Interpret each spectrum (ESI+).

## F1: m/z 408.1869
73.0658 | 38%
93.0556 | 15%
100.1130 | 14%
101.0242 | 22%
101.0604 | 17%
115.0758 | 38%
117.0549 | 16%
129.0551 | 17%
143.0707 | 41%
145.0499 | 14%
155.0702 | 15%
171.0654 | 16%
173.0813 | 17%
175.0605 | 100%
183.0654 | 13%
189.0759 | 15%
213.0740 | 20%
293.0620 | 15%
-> By mass alone: 117.0549 C5H9O3+, 101.0604 C5H9O2+, 101.0242 C4H5O3+, 100.1130 C6H14N+, 93.0556 C3H9O3+, 73.0658 C4H9O+. Observed at 3.7 min.

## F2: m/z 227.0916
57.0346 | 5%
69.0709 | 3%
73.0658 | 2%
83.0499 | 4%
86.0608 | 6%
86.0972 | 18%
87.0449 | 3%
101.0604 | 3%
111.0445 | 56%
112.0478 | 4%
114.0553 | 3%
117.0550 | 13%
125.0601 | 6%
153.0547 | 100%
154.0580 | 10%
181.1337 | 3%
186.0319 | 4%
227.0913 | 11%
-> By mass alone: 117.0550 C5H9O3+, 86.0608 C4H8NO+. Observed at 3.7 min.

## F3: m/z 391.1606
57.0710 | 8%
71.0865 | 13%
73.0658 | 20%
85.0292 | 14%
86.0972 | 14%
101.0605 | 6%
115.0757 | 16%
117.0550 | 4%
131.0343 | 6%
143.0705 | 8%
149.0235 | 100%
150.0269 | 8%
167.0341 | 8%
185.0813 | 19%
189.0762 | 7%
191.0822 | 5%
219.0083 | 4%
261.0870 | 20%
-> By mass alone: 101.0605 C5H9O2+, 86.0972 C5H12N+, 85.0292 C4H5O2+, 73.0658 C4H9O+, 71.0865 C5H11+, 57.0710 C4H9+. Ranked ion formulas (unconfirmed): C18H23N4O6+ (97% of fragment height). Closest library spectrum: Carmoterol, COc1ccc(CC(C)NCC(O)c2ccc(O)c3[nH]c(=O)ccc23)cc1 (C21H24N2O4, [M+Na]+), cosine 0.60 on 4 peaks; too weak to name it. Observed at 3.7 min.

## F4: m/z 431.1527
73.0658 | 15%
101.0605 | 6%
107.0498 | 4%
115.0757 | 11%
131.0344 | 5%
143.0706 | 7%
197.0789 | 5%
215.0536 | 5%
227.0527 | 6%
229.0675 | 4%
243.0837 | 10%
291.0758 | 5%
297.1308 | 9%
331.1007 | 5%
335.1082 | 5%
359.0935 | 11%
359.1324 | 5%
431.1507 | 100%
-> By mass alone: 101.0605 C5H9O2+, 73.0658 C4H9O+. Observed at 3.7 min.

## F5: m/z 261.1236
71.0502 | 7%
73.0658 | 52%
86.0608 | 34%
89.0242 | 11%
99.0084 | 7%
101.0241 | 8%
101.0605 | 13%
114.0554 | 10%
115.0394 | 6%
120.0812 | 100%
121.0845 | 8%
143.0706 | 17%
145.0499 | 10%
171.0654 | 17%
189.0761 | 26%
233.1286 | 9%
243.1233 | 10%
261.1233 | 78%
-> Best ion formula, uncertain: C14H17N2O3+. Class: Carboxylic acids and derivatives. Observed at 3.7 min.
Peaks:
- 71.0502 C4H7O+ (loss of C10H10N2O2)
- 73.0658 C4H9O+ (loss of C10H8N2O2)
- 86.0608 C4H8NO+ (loss of C10H9NO2)
- 89.0242 C3H5O3+ (loss of C11H12N2)
- 99.0084 C4H3O3+ (loss of C10H14N2)
- 101.0241 C4H5O3+ (loss of C10H12N2)
- 101.0605 C5H9O2+ (loss of C9H8N2O)
- 114.0554 C5H8NO2+ (loss of C9H9NO)
- 115.0394 C5H7O3+ (loss of C9H10N2)
- 120.0812 C8H10N+ (loss of C6H7NO3)
- 233.1286 C13H17N2O2+ (loss of CO)
- 261.1233 precursor

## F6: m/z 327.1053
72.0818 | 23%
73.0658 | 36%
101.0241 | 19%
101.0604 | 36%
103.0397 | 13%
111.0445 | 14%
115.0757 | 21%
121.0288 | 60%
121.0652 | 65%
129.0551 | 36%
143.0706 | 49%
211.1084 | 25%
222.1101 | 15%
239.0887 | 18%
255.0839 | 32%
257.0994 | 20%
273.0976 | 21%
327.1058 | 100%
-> By mass alone: 103.0397 C4H7O3+, 101.0604 C5H9O2+, 101.0241 C4H5O3+, 73.0658 C4H9O+, 72.0818 C4H10N+. Observed at 3.7 min.

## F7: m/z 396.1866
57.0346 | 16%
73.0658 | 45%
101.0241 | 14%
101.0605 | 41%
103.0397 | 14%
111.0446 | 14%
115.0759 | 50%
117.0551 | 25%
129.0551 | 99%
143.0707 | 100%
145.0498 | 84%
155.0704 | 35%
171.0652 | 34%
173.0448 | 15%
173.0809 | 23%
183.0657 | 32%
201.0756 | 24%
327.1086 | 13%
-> By mass alone: 117.0551 C5H9O3+, 103.0397 C4H7O3+, 101.0605 C5H9O2+, 101.0241 C4H5O3+, 73.0658 C4H9O+, 57.0346 C3H5O+. Observed at 3.8 min.

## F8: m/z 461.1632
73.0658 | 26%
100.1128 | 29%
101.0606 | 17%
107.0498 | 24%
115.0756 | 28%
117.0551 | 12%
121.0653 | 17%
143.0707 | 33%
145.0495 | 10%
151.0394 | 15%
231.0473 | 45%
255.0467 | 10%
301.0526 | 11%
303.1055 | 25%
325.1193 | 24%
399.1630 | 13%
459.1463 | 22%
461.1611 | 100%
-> By mass alone: 117.0551 C5H9O3+, 101.0606 C5H9O2+, 100.1128 C6H14N+, 73.0658 C4H9O+. Observed at 3.8 min.

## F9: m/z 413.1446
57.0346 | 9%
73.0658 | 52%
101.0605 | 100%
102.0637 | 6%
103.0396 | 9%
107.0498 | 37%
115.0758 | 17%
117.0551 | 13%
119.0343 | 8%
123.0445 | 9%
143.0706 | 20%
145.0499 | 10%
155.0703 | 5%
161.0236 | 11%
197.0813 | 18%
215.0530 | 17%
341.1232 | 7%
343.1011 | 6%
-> Ranked ion formulas (unconfirmed): C19H25O10+ (88% of fragment height). If right, neutral C19H24O10, [M+H]+. Under C19H25O10+: main product ions: 341.1232 C16H21O8+, 197.0813 C10H13O4+, 161.0236 C9H5O3+, 155.0703 C8H11O3+, 145.0499 C6H9O4+, 123.0445 C7H7O2+, 119.0343 C4H7O4+, 117.0551 C5H9O3+, 115.0758 C6H11O2+, 107.0498 C7H7O+, 103.0396 C4H7O3+, 101.0605 C5H9O2+, 73.0658 C4H9O+, 57.0346 C3H5O+. Observed at 3.8 min.

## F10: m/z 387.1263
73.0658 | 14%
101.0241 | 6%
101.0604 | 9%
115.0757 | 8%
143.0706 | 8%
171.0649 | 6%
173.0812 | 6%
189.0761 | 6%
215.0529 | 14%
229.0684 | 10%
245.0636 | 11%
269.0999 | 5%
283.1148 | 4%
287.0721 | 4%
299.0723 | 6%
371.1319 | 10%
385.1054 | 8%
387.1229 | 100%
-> By mass alone: 101.0604 C5H9O2+, 101.0241 C4H5O3+, 73.0658 C4H9O+. Observed at 3.8 min.

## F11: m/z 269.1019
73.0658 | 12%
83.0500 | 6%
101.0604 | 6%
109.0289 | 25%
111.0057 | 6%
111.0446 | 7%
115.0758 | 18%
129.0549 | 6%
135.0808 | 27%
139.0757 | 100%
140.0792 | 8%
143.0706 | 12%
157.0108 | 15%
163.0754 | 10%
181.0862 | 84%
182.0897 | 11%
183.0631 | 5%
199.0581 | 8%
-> C13H17O6+; most likely C13H16O6 as [M+H]+. No structure assigned. Observed at 3.8 min.
Peaks:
- 73.0658 C4H9O+ (loss of C9H8O5)
- 83.0500 C5H7O+ (loss of C8H10O5)
- 101.0604 C5H9O2+ (loss of C8H8O4)
- 109.0289 C6H5O2+ (loss of C7H12O4)
- 111.0446 C6H7O2+ (loss of C7H10O4)
- 115.0758 C6H11O2+ (loss of C7H6O4)
- 129.0549 C6H9O3+ (loss of C7H8O3)
- 135.0808 C9H11O+ (loss of C4H6O5)
- 139.0757 C8H11O2+ (loss of C5H6O4)
- 163.0754 C10H11O2+ (loss of C3H6O4)
- 181.0862 C10H13O3+ (loss of C3H4O3)

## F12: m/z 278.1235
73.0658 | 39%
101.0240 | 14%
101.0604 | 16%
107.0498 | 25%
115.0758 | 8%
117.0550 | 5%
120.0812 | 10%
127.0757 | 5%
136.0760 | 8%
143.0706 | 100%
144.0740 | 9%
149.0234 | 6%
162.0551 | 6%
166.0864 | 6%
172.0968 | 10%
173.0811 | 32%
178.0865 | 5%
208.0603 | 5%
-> Best ion formula, uncertain: C11H20NO7+. Observed at 3.8 min.
Peaks:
- 73.0658 C4H9O+
- 101.0240 C4H5O3+ (loss of C7H15NO4)
- 101.0604 C5H9O2+ (loss of C6H11NO5)
- 107.0498 C7H7O+ (loss of C4H13NO6)
- 115.0758 C6H11O2+ (loss of C5H9NO5)
- 117.0550 C5H9O3+ (loss of C6H11NO4)
- 127.0757 C7H11O2+ (loss of C4H9NO5)
- 149.0234 C8H5O3+ (loss of C3H15NO4)
- 162.0551 C9H8NO2+ (loss of C2H12O5)
- 166.0864 C9H12NO2+ (loss of C2H8O5)
- 172.0968 C8H14NO3+ (loss of C3H6O4)
- 173.0811 C8H13O4+ (loss of C3H7NO3)
- 178.0865 C10H12NO2+ (loss of CH8O5)
- 208.0603 C10H10NO4+ (loss of CH10O3)

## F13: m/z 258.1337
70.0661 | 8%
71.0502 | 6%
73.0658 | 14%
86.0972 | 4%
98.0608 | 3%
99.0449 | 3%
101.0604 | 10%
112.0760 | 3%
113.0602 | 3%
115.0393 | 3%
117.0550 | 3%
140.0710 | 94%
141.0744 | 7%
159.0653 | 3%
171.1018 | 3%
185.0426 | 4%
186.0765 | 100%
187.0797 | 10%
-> Best ion formula, uncertain: C12H20NO5+. Observed at 3.8 min.
Peaks:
- 70.0661 C4H8N+ (loss of C8H12O5)
- 71.0502 C4H7O+ (loss of C8H13NO4)
- 73.0658 C4H9O+ (loss of C8H11NO4)
- 101.0604 C5H9O2+ (loss of C7H11NO3)
- 140.0710 C7H10NO2+ (loss of C5H10O3)
- 186.0765 C8H12NO4+ (loss of C4H8O)

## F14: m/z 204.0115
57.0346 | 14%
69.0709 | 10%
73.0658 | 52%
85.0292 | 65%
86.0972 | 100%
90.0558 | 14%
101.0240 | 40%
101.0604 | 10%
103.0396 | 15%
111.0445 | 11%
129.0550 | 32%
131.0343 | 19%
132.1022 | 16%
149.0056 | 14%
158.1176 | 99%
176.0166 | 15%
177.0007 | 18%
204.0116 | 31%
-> Losses from the precursor: HCN to 177.0007, CO to 176.0166. Observed at 3.8 min.

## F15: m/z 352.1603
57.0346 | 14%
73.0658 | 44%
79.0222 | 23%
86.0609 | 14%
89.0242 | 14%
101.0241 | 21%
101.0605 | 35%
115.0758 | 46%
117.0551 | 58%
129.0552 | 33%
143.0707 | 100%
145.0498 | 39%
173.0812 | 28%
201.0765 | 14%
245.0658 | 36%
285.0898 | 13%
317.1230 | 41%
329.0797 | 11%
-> Ranked ion formulas (unconfirmed): C14H26NO9+ (83% of fragment height). Under C14H26NO9+: peaks explained: 317.1230 C14H21O8+, 201.0765 C9H13O5+, 173.0812 C8H13O4+, 145.0498 C6H9O4+, 129.0552 C6H9O3+, 117.0551 C5H9O3+, 115.0758 C6H11O2+, 101.0605 C5H9O2+, 101.0241 C4H5O3+, 89.0242 C3H5O3+, 73.0658 C4H9O+, 57.0346 C3H5O+. Observed at 3.8 min.

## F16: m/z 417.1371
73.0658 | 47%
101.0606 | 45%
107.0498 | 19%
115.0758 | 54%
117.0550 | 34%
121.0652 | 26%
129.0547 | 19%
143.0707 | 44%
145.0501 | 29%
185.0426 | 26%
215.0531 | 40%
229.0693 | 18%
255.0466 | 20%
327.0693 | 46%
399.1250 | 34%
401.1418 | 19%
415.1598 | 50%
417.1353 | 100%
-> By mass alone: 117.0550 C5H9O3+, 107.0498 C7H7O+, 101.0606 C5H9O2+, 73.0658 C4H9O+. Observed at 3.8 min.

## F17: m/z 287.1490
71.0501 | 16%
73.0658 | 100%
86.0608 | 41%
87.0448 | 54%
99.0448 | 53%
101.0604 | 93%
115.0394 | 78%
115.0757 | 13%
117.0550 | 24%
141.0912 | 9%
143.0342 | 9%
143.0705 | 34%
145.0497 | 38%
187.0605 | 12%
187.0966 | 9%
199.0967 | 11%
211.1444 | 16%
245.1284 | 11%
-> By mass alone: 117.0550 C5H9O3+, 115.0394 C5H7O3+, 101.0604 C5H9O2+, 99.0448 C5H7O2+, 87.0448 C4H7O2+, 86.0608 C4H8NO+, 73.0658 C4H9O+, 71.0501 C4H7O+. Observed at 3.8 min.

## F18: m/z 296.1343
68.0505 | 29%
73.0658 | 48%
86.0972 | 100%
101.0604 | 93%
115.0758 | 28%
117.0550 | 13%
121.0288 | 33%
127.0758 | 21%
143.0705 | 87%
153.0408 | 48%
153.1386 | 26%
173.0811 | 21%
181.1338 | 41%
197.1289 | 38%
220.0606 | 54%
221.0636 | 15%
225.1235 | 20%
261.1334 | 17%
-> Best ion formula, uncertain: C11H22NO8+. This ion alone may not settle the call. Observed at 3.8 min.
Peaks:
- 68.0505 C4H6N+
- 73.0658 C4H9O+
- 86.0972 C5H12N+
- 101.0604 C5H9O2+ (loss of C6H13NO6)
- 115.0758 C6H11O2+ (loss of C5H11NO6)
- 117.0550 C5H9O3+ (loss of C6H13NO5)
- 121.0288 C7H5O2+ (loss of C4H17NO6)
- 127.0758 C7H11O2+ (loss of C4H11NO6)
- 153.0408 C4H9O6+ (loss of C7H13NO2)
- 173.0811 C8H13O4+ (loss of C3H9NO4)

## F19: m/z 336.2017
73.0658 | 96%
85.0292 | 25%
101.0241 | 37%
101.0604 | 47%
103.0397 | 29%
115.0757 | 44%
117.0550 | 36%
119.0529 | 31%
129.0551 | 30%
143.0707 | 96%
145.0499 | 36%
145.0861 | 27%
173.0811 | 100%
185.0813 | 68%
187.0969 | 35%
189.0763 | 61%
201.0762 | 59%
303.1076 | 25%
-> Best ion formula, uncertain: C15H30NO7+. Observed at 3.8 min.
Peaks:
- 73.0658 C4H9O+
- 85.0292 C4H5O2+
- 101.0241 C4H5O3+
- 101.0604 C5H9O2+
- 103.0397 C4H7O3+
- 115.0757 C6H11O2+
- 117.0550 C5H9O3+
- 129.0551 C6H9O3+
- 145.0499 C6H9O4+ (loss of C9H21NO3)
- 145.0861 C7H13O3+ (loss of C8H17NO4)
- 173.0811 C8H13O4+ (loss of C7H17NO3)
- 187.0969 C9H15O4+ (loss of C6H15NO3)
- 189.0763 C8H13O5+ (loss of C7H17NO2)

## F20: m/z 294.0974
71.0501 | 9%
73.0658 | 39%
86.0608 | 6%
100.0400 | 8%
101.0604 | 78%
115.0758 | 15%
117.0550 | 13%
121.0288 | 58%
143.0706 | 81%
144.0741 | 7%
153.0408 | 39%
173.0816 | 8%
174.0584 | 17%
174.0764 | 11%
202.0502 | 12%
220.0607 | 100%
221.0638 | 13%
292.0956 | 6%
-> Best ion formula, uncertain: C14H16NO6+. Observed at 3.8 min.
Peaks:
- 71.0501 C4H7O+
- 73.0658 C4H9O+
- 86.0608 C4H8NO+
- 100.0400 C4H6NO2+ (loss of C10H10O4)
- 101.0604 C5H9O2+ (loss of C9H7NO4)
- 115.0758 C6H11O2+ (loss of C8H5NO4)
- 117.0550 C5H9O3+ (loss of C9H7NO3)
- 121.0288 C7H5O2+ (loss of C7H11NO4)
- 153.0408 C4H9O6+ (loss of C10H7N)
- 173.0816 C8H13O4+ (loss of C6H3NO2)
- 174.0764 C7H12NO4+ (loss of C7H4O2)
- 202.0502 C11H8NO3+ (loss of C3H8O3)
- 220.0607 C11H10NO4+ (loss of C3H6O2)

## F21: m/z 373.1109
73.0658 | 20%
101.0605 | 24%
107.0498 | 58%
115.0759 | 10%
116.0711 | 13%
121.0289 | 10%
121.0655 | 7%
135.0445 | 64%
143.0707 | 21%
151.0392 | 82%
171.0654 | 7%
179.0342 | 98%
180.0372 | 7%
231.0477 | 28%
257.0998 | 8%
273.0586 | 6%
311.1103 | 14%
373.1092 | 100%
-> By mass alone: 121.0655 C8H9O+, 116.0711 C5H10NO2+, 101.0605 C5H9O2+, 73.0658 C4H9O+. Observed at 3.8 min.

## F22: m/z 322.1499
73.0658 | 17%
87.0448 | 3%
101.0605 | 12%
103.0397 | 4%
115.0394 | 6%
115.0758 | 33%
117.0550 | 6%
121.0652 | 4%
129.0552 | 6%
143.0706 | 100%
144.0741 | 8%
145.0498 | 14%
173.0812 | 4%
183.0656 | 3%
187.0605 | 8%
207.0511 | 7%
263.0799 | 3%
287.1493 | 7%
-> Best ion formula, uncertain: C13H24NO8+. Observed at 3.8 min.
Peaks:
- 73.0658 C4H9O+
- 101.0605 C5H9O2+
- 103.0397 C4H7O3+
- 115.0394 C5H7O3+
- 115.0758 C6H11O2+
- 117.0550 C5H9O3+
- 129.0552 C6H9O3+ (loss of C7H15NO5)
- 145.0498 C6H9O4+ (loss of C7H15NO4)
- 187.0605 C8H11O5+ (loss of C5H13NO3)
- 207.0511 C7H11O7+ (loss of C6H13NO)

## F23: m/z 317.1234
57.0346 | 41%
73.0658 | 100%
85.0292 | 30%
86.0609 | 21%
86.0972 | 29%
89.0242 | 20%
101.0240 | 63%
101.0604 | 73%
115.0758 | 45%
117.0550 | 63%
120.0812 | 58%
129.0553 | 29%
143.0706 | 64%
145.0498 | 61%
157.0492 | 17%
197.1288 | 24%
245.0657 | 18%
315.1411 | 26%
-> By mass alone: 120.0812 C8H10N+, 117.0550 C5H9O3+, 101.0604 C5H9O2+, 101.0240 C4H5O3+, 89.0242 C3H5O3+, 86.0972 C5H12N+, 86.0609 C4H8NO+, 85.0292 C4H5O2+, 73.0658 C4H9O+, 57.0346 C3H5O+. Observed at 3.8 min.

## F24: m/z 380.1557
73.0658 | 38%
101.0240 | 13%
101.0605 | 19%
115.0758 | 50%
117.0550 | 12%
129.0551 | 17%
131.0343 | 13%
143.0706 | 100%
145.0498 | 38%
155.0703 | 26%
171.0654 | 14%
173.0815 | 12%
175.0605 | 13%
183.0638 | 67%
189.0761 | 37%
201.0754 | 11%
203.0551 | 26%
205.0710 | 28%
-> By mass alone: 117.0550 C5H9O3+, 101.0605 C5H9O2+, 101.0240 C4H5O3+, 73.0658 C4H9O+. Observed at 3.8 min.

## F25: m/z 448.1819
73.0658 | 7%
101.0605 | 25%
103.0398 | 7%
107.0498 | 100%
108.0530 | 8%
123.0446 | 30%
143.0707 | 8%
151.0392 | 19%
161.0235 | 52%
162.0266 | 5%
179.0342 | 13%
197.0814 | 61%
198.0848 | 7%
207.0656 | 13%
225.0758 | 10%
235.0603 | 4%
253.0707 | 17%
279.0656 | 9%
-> By mass alone: 107.0498 C7H7O+, 103.0398 C4H7O3+, 101.0605 C5H9O2+, 73.0658 C4H9O+. Observed at 3.8 min.

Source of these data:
Organism: Fusarium fujikuroi
Instrument: Q Exactive
Material: culture extract
Treatment: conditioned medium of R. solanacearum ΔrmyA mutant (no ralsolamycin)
Medium: high-nitrogen ICI medium (60 mM NH4NO3)
Title: Fusarium
Keywords: Co-Culture 10% ICI 100% ICI
Accession: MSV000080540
